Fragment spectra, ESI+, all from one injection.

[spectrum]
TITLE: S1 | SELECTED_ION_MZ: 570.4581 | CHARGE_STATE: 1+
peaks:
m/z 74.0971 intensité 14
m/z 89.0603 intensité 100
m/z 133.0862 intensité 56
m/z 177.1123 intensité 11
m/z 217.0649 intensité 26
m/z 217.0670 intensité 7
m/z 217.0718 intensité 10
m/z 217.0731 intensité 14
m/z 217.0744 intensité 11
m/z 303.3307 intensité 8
Best ion formula, uncertain: C29H64NO9+. Likely class: Organooxygen compounds. It comes off at 1878 s.
Fragment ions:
- 89.0603: C4H9O2+
- 133.0862: C6H13O3+
- 177.1123: C8H17O4+
- 217.0718: C9H13O6+

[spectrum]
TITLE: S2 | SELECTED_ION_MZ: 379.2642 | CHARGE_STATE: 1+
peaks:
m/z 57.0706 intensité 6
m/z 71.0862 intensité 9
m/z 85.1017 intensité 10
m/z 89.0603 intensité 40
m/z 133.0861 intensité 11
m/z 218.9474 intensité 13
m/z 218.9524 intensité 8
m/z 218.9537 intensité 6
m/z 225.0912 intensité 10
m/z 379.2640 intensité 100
Low-mass fragments fit 133.0861 C6H13O3+, 89.0603 C4H9O2+, 85.1017 C6H13+, 71.0862 C5H11+, 57.0706 C4H9+. Often a marker: 133.0861 (polyethylene glycol unit), 89.0603 (polyethylene glycol unit); isomers are possible. No confident formula. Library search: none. It comes off at 1886 s.

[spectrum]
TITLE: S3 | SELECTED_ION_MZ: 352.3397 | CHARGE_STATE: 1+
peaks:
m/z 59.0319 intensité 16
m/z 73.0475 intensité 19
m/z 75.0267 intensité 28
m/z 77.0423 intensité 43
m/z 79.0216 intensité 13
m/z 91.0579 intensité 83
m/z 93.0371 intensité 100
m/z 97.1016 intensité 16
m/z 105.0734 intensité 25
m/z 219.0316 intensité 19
Low-mass fragments fit 97.1016 C7H13+. No confident formula. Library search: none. It comes off at 1886 s.

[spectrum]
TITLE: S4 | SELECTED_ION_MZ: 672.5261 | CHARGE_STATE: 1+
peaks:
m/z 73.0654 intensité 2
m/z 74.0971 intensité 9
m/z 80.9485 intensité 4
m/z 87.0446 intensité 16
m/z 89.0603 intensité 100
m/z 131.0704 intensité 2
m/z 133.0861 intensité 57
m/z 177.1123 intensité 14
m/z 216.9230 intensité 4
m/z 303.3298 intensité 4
Likely CCCCCCCCCCCCCCOCCOCCOCCOCCOCCOCCOCCOCCOCCOCCO or a close isomer (C34H70O11, [M+NH4]+). Likely class: Organooxygen compounds. It comes off at 1892 s.
Fragment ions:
- 87.0446: C4H7O2+
- 89.0603: C4H9O2+
- 133.0861: C6H13O3+
- 177.1123: C8H17O4+
Chance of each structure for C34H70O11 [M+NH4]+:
- CCCCCCCCCCCCCCOCCOCCOCCOCCOCCOCCOCCOCCOCCOCCO 73%
- other 27%

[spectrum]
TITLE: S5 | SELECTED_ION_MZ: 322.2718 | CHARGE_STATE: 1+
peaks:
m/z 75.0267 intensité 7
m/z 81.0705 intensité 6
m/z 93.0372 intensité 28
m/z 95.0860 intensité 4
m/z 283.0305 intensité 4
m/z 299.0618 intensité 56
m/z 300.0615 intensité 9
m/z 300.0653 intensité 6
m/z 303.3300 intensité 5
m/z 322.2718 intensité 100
Low-mass fragments fit 95.0860 C7H11+, 81.0705 C6H9+. No confident formula. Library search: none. It comes off at 1892 s.

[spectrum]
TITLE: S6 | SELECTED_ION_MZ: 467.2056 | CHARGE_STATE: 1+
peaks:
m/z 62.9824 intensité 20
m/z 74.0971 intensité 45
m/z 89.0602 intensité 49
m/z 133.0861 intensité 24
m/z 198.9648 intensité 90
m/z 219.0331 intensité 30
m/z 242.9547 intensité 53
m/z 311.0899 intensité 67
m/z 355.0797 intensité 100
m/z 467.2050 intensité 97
Low-mass fragments fit 133.0861 C6H13O3+, 89.0602 C4H9O2+, 74.0971 C4H12N+. Often a marker: 133.0861 (polyethylene glycol unit), 89.0602 (polyethylene glycol unit); isomers are possible. No confident formula. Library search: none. It comes off at 1893 s.

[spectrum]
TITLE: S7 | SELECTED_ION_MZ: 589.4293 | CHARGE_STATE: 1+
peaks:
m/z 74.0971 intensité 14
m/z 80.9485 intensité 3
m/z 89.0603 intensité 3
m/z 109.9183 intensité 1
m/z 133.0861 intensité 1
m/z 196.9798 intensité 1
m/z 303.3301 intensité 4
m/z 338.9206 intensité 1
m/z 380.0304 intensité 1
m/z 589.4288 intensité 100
Best ion formula, uncertain: C30H62NaO9+. This ion alone may not settle the call. It comes off at 1894 s.

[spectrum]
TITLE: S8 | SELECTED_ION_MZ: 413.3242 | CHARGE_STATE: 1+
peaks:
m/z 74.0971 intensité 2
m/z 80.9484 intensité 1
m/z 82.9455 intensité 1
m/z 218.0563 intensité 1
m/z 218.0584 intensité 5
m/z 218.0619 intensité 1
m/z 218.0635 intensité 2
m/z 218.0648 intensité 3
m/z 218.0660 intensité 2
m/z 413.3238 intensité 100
Low-mass fragments fit 74.0971 C4H12N+. No confident formula. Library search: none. It comes off at 1902 s.

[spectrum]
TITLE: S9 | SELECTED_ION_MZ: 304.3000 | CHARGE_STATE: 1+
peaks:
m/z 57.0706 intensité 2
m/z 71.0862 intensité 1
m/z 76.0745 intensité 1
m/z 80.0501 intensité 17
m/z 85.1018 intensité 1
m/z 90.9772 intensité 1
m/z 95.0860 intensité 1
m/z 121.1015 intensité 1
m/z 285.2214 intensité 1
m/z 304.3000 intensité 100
Likely Cetylpyridinium, CCCCCCCCCCCCCCCC[n+]1ccccc1 or a close isomer (C21H38N, [M]+). Likely class: Pyridines and derivatives. A better scan would help confirm this. It comes off at 1908 s.
Fragment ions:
- 57.0706: C4H9+
- 71.0862: C5H11+
- 80.0501: C5H6N+
- 85.1018: C6H13+
- 121.1015: C9H13+ (loss of C12H25N)
- 304.3000: C21H38N+ (precursor)
Chance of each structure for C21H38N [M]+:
- Cetylpyridinium, CCCCCCCCCCCCCCCC[n+]1ccccc1 87%
- other 13%

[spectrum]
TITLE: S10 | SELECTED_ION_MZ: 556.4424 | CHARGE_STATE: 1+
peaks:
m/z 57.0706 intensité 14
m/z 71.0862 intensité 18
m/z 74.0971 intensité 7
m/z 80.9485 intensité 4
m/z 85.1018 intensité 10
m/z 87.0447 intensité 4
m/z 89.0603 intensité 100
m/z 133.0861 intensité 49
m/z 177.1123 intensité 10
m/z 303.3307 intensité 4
[M+NH4]+ of C28H58O9; a weak lead is Octaethylene glycol monododecyl ether, CCCCCCCCCCCCOCCOCCOCCOCCOCCOCCOCCOCCO or something close to it. Likely class: Organooxygen compounds. It comes off at 1911 s.
Fragment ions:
- 57.0706: C4H9+
- 71.0862: C5H11+
- 85.1018: C6H13+
- 89.0603: C4H9O2+
- 133.0861: C6H13O3+
- 177.1123: C8H17O4+
Chance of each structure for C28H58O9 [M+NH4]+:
- Octaethylene glycol monododecyl ether, CCCCCCCCCCCCOCCOCCOCCOCCOCCOCCOCCOCCO 41%
- other 59%

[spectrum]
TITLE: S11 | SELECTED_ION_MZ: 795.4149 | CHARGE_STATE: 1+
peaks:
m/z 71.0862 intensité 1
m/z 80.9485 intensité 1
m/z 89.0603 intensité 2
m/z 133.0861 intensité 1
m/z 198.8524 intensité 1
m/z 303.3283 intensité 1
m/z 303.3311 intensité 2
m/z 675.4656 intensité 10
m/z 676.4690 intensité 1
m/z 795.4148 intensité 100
Low-mass fragments fit 133.0861 C6H13O3+, 89.0603 C4H9O2+, 71.0862 C5H11+. Often a marker: 89.0603 (polyethylene glycol unit); isomers are possible. No confident formula. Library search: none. It comes off at 1918 s.

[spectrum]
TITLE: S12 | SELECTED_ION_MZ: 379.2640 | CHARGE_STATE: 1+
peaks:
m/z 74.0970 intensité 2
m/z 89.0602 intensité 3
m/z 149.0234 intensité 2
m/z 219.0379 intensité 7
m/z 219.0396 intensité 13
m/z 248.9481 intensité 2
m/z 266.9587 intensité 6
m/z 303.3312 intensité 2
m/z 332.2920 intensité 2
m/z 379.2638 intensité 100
Low-mass fragments fit 149.0234 C8H5O3+, 89.0602 C4H9O2+, 74.0970 C4H12N+. Often a marker: 149.0234 (phthalate), 89.0602 (polyethylene glycol unit); isomers are possible. No confident formula. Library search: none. It comes off at 1932 s.

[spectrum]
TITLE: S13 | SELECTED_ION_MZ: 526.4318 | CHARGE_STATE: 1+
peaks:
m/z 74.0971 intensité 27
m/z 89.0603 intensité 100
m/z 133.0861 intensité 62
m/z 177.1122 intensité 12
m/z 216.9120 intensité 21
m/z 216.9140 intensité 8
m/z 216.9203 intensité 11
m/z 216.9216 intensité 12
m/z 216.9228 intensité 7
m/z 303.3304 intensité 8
Best ion formula, uncertain: C27H60NO8+. It comes off at 1936 s.

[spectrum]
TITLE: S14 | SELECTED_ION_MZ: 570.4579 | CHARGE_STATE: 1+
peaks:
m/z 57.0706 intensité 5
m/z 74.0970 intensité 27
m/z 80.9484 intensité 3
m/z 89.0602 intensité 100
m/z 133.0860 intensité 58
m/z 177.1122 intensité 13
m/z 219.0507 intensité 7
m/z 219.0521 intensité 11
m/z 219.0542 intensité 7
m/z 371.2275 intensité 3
Best ion formula, uncertain: C29H64NO9+. Likely class: Organooxygen compounds. It comes off at 1937 s.
Fragment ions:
- 57.0706: C4H9+
- 89.0602: C4H9O2+
- 133.0860: C6H13O3+
- 177.1122: C8H17O4+

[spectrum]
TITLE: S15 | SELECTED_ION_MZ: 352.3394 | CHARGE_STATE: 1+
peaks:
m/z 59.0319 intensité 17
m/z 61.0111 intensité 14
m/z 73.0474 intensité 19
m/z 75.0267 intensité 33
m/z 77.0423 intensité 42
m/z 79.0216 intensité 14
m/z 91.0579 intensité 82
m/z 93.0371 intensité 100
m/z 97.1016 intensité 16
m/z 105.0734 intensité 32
Low-mass fragments fit 97.1016 C7H13+. No confident formula. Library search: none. It comes off at 1942 s.

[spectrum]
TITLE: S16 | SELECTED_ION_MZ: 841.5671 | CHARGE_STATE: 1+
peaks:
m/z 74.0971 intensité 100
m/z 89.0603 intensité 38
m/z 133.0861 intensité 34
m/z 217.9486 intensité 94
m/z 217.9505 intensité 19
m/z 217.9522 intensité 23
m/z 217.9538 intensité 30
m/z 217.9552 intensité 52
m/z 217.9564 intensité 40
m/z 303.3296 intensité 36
Low-mass fragments fit 133.0861 C6H13O3+, 89.0603 C4H9O2+, 74.0971 C4H12N+. Often a marker: 133.0861 (polyethylene glycol unit), 89.0603 (polyethylene glycol unit); isomers are possible. No confident formula. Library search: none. It comes off at 1951 s.

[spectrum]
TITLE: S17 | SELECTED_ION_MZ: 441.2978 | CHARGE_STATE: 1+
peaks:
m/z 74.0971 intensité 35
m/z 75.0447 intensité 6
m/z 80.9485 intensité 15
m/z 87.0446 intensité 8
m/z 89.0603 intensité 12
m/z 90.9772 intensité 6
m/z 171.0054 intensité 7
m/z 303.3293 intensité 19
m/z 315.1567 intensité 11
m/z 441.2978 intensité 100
Best ion formula, uncertain: C26H42NaO4+. This spectrum alone may not be enough to confirm it. It comes off at 1951 s.

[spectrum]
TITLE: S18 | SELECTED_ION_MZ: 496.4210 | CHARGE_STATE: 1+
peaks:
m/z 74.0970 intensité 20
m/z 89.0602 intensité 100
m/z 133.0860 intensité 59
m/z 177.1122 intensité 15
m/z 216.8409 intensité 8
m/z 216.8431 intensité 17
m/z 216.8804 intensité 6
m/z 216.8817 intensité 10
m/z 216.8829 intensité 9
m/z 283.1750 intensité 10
Ion C26H58NO7+, likely [M+NH4]+ of C26H54O7; structure open. It comes off at 1958 s.
Chance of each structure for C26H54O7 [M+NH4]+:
- 3,6,9,12,15,18-Hexaoxadotriacontan-1-ol, CCCCCCCCCCCCCCOCCOCCOCCOCCOCCOCCO 30%
- CCCCCCCCCCCCC(C)OCCOCCOCCOCCOCCOCCO (in silico) 7%
- other 63%

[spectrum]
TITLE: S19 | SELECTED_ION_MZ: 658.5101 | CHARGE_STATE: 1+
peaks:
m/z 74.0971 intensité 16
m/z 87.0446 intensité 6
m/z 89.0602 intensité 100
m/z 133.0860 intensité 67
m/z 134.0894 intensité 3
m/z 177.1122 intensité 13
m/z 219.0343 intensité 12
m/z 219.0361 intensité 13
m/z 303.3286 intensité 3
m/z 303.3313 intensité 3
Ion C33H72NO11+, likely [M+NH4]+ of C33H68O11; structure open. Likely class: Organooxygen compounds. It comes off at 1960 s.
Fragment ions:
- 87.0446: C4H7O2+
- 89.0602: C4H9O2+
- 133.0860: C6H13O3+
- 177.1122: C8H17O4+
- 219.0361: C4H11O10+
Chance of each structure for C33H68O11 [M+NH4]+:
- C13-Alcohol-10-ethoxylate, CCCCCCCCCCCCCOCCOCCOCCOCCOCCOCCOCCOCCOCCOCCO 22%
- CCCCCCCCCCCC(C)OCCOCCOCCOCCOCCOCCOCCOCCOCCOCCO 20%
- CC(C)CCCCCCCCCCOCCOCCOCCOCCOCCOCCOCCOCCOCCOCCO 5%
- other 53%

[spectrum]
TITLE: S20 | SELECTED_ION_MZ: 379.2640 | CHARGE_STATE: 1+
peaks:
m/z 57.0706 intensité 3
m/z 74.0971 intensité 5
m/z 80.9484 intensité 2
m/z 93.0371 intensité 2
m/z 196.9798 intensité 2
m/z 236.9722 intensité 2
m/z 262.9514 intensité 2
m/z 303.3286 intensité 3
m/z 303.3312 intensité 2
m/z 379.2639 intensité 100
Low-mass fragments fit 74.0971 C4H12N+, 57.0706 C4H9+. No confident formula. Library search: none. It comes off at 1964 s.

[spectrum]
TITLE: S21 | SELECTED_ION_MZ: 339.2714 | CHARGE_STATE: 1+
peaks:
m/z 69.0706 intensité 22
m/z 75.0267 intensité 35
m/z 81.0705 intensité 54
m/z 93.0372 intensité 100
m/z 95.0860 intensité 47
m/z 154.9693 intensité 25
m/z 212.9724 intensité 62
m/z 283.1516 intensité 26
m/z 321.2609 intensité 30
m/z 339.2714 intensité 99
Precursor loses H2O to 321.2609. Low-mass fragments fit 95.0860 C7H11+, 81.0705 C6H9+, 69.0706 C5H9+. No confident formula. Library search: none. It comes off at 1967 s.

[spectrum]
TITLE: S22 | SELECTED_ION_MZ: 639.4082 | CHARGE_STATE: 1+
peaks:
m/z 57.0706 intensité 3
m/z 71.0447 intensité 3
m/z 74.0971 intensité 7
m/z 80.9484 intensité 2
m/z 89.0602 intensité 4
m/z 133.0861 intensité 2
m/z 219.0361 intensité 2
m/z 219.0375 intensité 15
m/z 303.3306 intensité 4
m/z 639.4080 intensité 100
Ion formula C33H60NaO10+; adduct and structure open. This ion alone may not settle the call. It comes off at 1968 s.

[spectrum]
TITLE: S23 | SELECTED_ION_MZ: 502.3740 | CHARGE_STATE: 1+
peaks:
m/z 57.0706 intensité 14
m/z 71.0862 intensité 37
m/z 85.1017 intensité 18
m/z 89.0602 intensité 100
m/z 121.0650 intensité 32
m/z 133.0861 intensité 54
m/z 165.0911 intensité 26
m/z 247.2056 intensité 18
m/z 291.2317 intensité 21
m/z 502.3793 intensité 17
[M+NH4]+ of C27H48O7; a weak lead is CCCCCCCCCc1ccc(OCCOCCOCCOCCOCCOCCO)cc1 or something close to it. Likely class: Benzene and substituted derivatives. It comes off at 1979 s.
Fragment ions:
- 57.0706: C4H9+
- 71.0862: C5H11+
- 85.1017: C6H13+
- 121.0650: C8H9O+
- 165.0911: C10H13O2+
- 247.2056: C17H27O+
- 502.3793: C27H52NO7+ (precursor)
Chance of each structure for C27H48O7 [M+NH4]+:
- CCCCCCC(C)(C)c1ccc(OCCOCCOCCOCCOCCOCCO)cc1 21%
- CCCCCCCCCc1ccc(OCCOCCOCCOCCOCCOCCO)cc1 14%
- other 65%

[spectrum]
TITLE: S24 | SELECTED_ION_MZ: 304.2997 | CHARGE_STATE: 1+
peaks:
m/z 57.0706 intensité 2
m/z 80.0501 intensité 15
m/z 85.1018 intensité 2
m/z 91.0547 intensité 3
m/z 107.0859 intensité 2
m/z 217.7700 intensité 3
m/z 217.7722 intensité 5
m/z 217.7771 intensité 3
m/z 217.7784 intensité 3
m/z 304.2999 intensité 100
[M]+ of C21H38N; a weak lead is Cetylpyridinium, CCCCCCCCCCCCCCCC[n+]1ccccc1 or something close to it. Likely class: Pyridines and derivatives. It comes off at 1986 s.
Fragment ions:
- 57.0706: C4H9+
- 80.0501: C5H6N+
- 85.1018: C6H13+
- 91.0547: C7H7+
- 107.0859: C8H11+ (loss of C13H27N)
- 304.2999: C21H38N+ (precursor)
Chance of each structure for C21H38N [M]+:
- Cetylpyridinium, CCCCCCCCCCCCCCCC[n+]1ccccc1 58%
- other 42%

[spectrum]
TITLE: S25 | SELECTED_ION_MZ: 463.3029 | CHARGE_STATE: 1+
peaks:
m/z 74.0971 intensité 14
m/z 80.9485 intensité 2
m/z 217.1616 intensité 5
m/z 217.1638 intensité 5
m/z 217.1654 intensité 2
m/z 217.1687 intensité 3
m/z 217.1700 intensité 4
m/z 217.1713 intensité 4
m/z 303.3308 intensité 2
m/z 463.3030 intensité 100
Low-mass fragments fit 74.0971 C4H12N+. No confident formula. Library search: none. It comes off at 1986 s.

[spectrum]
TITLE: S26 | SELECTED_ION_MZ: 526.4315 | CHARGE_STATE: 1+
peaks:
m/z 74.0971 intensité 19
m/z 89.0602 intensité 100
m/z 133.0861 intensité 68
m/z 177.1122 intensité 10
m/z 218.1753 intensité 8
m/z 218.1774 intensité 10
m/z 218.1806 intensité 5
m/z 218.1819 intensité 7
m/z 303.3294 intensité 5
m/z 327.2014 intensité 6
Best ion formula, uncertain: C27H60NO8+. Likely class: Organooxygen compounds. It comes off at 1991 s.
Fragment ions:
- 218.1753: C11H24NO3+
- 327.2014: C14H31O8+ (loss of C13H29N)
Chance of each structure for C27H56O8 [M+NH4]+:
- CCCCCCCCCCCCCOCCOCCOCCOCCOCCOCCOCCO 12%
- CC(C)CCCCCCCCCCOCCOCCOCCOCCOCCOCCOCCO 3%
- CCCCCCCCCCCC(C)OCCOCCOCCOCCOCCOCCOCCO (in silico) 3%
- other 82%

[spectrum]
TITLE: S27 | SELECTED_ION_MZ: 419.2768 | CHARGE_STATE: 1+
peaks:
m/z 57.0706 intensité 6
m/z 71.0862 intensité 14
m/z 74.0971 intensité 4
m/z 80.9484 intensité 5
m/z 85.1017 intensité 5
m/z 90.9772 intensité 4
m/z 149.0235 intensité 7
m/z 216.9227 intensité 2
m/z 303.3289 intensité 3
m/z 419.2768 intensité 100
Low-mass fragments fit 149.0235 C8H5O3+, 85.1017 C6H13+, 74.0971 C4H12N+, 71.0862 C5H11+, 57.0706 C4H9+. Often a marker: 149.0235 (phthalate); isomers are possible. No confident formula. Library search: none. It comes off at 1991 s.

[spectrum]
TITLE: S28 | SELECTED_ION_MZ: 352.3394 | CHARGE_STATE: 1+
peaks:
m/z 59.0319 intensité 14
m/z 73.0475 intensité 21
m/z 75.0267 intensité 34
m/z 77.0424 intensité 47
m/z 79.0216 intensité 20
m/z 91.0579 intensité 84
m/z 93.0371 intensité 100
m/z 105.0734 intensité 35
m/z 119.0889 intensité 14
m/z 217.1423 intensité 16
No confident formula. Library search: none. It comes off at 1993 s.

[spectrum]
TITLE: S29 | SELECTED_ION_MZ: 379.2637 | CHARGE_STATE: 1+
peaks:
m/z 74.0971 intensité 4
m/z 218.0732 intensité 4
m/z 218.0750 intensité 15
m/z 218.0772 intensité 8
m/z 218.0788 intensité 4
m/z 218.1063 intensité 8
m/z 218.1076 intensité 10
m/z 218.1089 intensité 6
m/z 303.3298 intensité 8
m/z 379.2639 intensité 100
Low-mass fragments fit 74.0971 C4H12N+. No confident formula. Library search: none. It comes off at 1998 s.

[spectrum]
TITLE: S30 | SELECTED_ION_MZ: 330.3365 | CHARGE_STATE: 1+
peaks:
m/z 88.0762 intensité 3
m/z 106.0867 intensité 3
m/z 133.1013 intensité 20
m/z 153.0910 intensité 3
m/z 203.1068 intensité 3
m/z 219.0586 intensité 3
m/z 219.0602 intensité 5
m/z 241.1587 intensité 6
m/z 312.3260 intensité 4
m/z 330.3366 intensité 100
Ion C20H44NO2+, likely [M+NH4]+ of C20H40O2; structure open. It comes off at 2016 s.

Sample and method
Organism: Vipera
Instrument: Q Exactive HF
Preparation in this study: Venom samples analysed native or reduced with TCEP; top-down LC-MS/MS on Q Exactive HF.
Treatment: native (not reduced)
Material: venom
Data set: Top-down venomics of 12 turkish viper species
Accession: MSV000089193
